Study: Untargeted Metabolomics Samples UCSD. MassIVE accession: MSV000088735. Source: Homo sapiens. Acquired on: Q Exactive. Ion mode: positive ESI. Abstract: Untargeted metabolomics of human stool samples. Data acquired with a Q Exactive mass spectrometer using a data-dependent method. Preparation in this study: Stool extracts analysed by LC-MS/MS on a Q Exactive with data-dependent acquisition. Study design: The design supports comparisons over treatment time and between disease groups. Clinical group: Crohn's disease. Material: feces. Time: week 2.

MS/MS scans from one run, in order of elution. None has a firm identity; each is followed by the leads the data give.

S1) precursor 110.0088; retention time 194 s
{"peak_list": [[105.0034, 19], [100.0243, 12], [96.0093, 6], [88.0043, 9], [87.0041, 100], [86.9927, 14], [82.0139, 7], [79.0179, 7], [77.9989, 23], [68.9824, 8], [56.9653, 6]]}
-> Likely magnesium adduct ion: MgC3H4NO2+.

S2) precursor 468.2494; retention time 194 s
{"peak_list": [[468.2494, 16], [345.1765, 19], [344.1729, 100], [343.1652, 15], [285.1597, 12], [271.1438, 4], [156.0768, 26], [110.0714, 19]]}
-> Tentative formulas, best first: C26H34N3O5+ (score 0.63, explains 81%). Top candidate: [M+H]+ of C26H33N3O5. If C26H34N3O5+: main product ions: 343.1652 C19H23N2O4+, 285.1597 C17H21N2O2+, 271.1438 C16H19N2O2+, 156.0768 C6H10N3O2+, 110.0714 C5H8N3+.

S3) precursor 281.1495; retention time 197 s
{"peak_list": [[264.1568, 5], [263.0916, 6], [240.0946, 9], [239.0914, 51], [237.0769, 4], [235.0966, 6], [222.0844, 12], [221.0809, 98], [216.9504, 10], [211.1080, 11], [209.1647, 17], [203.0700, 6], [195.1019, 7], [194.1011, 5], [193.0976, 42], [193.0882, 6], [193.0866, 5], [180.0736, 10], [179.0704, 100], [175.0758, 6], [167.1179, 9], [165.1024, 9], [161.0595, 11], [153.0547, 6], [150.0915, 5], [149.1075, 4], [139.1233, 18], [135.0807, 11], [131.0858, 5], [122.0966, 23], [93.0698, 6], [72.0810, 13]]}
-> Ion formula probably C14H21N2O4+. The call may need more than this one scan.
Ranked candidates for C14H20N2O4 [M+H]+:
- 2-(5-aminopentanoylamino)-3-(4-hydroxyphenyl)propanoic acid, NCCCCC(=O)NC(Cc1ccc(O)cc1)C(=O)O 0.10
- 3-methyl-2-(4-pyridin-3-yloxybutanoylamino)butanoic acid, CC(C)C(NC(=O)CCCOc1cccnc1)C(=O)O 0.05
- not listed 0.85
Fragment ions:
- 72.0810: C4H10N+
- 93.0698: C7H9+ (C7H12N2O4 lost)
- 122.0966: C8H12N+ (C6H9NO4 lost)
- 131.0858: C10H11+ (C4H10N2O4 lost)
- 135.0807: C9H11O+ (C5H10N2O3 lost)
- 139.1233: C8H15N2+ (C6H6O4 lost)
- 149.1075: C9H13N2+ (C5H8O4 lost)
- 150.0915: C9H12NO+ (C5H9NO3 lost)
- 153.0547: C8H9O3+ (C6H12N2O lost)
- 161.0595: C10H9O2+ (C4H12N2O2 lost)
- 165.1024: C9H13N2O+ (C5H8O3 lost)
- 167.1179: C9H15N2O+ (C5H6O3 lost)
- 175.0758: C11H11O2+ (C3H10N2O2 lost)
- 179.0704: C10H11O3+ (C4H10N2O lost)
- 193.0866: C11H13O3+ (C3H8N2O lost)
- 193.0976: C10H13N2O2+ (C4H8O2 lost)
- 203.0700: C12H11O3+ (C2H10N2O lost)
- 209.1647: C12H21N2O+ (C2O3 lost)
- 211.1080: C10H15N2O3+ (C4H6O lost)
- 221.0809: C12H13O4+ (C2H8N2 lost)
- 235.0966: C13H15O4+ (CH6N2 lost)

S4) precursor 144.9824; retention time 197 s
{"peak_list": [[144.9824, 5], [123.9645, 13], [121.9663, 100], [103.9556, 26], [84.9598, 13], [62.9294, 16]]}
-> Reads as inorganic or metal-containing ion.

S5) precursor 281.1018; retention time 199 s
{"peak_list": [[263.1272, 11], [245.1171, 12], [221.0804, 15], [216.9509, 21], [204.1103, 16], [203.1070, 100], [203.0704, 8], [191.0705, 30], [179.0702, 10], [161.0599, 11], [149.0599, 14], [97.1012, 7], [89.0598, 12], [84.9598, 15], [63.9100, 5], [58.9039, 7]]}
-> Ion formula probably C14H17O6+.
Fragment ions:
- 89.0598: C4H9O2+ (C10H8O4 lost)
- 97.1012: C7H13+ (C7H4O6 lost)
- 149.0599: C9H9O2+ (C5H8O4 lost)
- 161.0599: C10H9O2+ (C4H8O4 lost)
- 179.0702: C10H11O3+ (C4H6O3 lost)
- 191.0705: C11H11O3+ (C3H6O3 lost)
- 203.0704: C12H11O3+ (C2H6O3 lost)
- 203.1070: C13H15O2+ (CH2O4 lost)
- 221.0804: C12H13O4+ (C2H4O2 lost)

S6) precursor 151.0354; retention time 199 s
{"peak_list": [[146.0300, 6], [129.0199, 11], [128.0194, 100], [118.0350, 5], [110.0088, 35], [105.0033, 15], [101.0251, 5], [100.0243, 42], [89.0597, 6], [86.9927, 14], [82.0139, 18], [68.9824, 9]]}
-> Likely magnesium adduct ion: MgC5H7N2O2+.

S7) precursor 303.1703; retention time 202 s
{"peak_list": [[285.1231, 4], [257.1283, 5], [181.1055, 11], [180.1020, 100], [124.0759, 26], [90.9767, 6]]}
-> Ion formula probably C17H23N2O3+.
Fragment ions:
- 124.0759: C7H10NO+ (C10H13NO2 lost)
- 180.1020: C10H14NO2+ (C7H9NO lost)
- 257.1283: C15H17N2O2+ (C2H6O lost)

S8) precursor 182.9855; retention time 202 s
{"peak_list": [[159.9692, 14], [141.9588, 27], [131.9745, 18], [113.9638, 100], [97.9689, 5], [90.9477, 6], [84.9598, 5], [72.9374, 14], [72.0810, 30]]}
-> Likely iron adduct ion: FeC5H7N2O2+.

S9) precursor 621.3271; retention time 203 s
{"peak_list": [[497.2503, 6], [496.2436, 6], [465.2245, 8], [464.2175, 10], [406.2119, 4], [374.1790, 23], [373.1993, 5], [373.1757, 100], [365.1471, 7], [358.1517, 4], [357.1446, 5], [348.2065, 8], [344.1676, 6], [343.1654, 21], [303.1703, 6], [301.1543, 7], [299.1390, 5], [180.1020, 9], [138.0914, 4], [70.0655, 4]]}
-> Ion formula probably C34H45N4O7+.
Fragment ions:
- 70.0655: C4H8N+
- 138.0914: C8H12NO+
- 180.1020: C10H14NO2+
- 299.1390: C17H19N2O3+
- 301.1543: C17H21N2O3+
- 303.1703: C17H23N2O3+
- 343.1654: C19H23N2O4+
- 348.2065: C22H26N3O+
- 357.1446: C19H21N2O5+
- 373.1757: C20H25N2O5+
- 406.2119: C24H28N3O3+
- 464.2175: C26H30N3O5+ (C8H15NO2 lost)
- 496.2436: C27H34N3O6+ (C7H11NO lost)

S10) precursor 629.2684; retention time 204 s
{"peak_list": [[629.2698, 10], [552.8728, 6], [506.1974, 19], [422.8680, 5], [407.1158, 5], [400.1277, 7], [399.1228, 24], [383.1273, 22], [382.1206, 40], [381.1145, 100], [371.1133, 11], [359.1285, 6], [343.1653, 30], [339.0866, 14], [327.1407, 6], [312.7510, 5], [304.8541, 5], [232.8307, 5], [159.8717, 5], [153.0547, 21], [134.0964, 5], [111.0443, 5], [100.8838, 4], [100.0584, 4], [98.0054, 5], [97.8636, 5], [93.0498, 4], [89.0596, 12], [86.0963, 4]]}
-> Low-mass fragments fit 153.0547 C8H9O3+, 89.0596 C4H9O2+.

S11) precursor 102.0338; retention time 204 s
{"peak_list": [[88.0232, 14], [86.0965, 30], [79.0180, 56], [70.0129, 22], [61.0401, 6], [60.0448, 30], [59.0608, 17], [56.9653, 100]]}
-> No annotation.

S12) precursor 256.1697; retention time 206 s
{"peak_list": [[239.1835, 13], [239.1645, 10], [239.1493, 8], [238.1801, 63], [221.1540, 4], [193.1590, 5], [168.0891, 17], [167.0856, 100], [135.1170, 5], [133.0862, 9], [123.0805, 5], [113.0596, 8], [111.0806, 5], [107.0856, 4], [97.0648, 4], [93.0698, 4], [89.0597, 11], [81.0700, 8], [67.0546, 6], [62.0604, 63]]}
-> Ion formula probably C17H22NO+.
Fragment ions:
- 62.0604: C2H8NO+ (C15H14 lost)
- 67.0546: C5H7+ (C12H15NO lost)
- 81.0700: C6H9+ (C11H13NO lost)
- 93.0698: C7H9+ (C10H13NO lost)
- 97.0648: C6H9O+ (C11H13N lost)
- 107.0856: C8H11+ (C9H11NO lost)
- 111.0806: C7H11O+ (C10H11N lost)
- 123.0805: C8H11O+ (C9H11N lost)
- 135.1170: C10H15+ (C7H7NO lost)
- 167.0856: C13H11+ (C4H11NO lost)

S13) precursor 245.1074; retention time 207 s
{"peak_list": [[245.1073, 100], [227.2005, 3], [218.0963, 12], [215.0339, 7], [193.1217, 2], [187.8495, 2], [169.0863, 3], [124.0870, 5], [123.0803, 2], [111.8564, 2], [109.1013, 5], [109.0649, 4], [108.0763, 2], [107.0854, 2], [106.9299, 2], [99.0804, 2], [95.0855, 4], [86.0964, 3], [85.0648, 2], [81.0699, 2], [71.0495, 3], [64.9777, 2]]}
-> Ion formula probably C17H13N2+. This scan alone may not settle the call.

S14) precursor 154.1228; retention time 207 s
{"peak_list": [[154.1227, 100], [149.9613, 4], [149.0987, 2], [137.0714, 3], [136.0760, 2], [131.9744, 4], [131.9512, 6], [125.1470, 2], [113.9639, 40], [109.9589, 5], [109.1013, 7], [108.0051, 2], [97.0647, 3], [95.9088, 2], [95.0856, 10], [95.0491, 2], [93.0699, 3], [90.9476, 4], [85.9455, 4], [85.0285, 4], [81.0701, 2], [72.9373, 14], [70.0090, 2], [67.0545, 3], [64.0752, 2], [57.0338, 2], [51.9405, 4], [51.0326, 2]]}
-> Reads as inorganic or metal-containing ion.

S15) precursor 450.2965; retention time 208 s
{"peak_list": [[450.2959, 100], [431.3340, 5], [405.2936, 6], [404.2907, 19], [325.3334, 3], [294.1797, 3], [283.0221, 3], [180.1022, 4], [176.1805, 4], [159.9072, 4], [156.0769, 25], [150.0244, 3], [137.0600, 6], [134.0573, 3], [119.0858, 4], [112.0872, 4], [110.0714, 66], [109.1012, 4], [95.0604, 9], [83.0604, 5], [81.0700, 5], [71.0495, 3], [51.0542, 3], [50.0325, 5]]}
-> Ion C24H40N3O5+, likely [M+H]+ of C24H39N3O5; structure open. Likely class: Carboxylic acids and derivatives.
Fragment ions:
- 71.0495: C4H7O+
- 81.0700: C6H9+
- 83.0604: C4H7N2+
- 95.0604: C5H7N2+
- 109.1012: C8H13+
- 110.0714: C5H8N3+
- 112.0872: C5H10N3+
- 119.0858: C9H11+
- 137.0600: C8H9O2+
- 156.0769: C6H10N3O2+
- 180.1022: C10H14NO2+
- 404.2907: C23H38N3O3+ (CH2O2 lost)
- 450.2959: precursor
